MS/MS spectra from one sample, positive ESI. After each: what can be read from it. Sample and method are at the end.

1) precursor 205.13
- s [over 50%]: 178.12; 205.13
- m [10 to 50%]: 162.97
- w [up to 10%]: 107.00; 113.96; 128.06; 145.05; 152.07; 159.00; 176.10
The ion is C10H18N2NaO+. This scan alone may not settle the call. Elutes at 189 s.

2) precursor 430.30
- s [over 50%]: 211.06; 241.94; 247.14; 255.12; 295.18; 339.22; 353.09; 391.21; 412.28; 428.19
Best ion formula, uncertain: C26H40NO4+. This scan alone may not settle the call. Elutes at 192 s.

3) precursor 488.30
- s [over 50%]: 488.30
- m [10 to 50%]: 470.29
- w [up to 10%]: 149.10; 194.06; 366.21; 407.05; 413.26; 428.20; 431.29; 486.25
Best ion formula, uncertain: C26H43NNaO6+. This scan alone may not settle the call. Elutes at 195 s.

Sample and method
Sample origin: Cyanobacteria
Mass spectrometer: maXis
Preparation in this study: Cyanobacterial extracts fractionated in 96-well plates, analyzed by LC-ESI-qToF MS/MS on a maXis instrument.
Method: LC-ESI-qToF MS/MS, maXis
Project: Cyanobacteria
MassIVE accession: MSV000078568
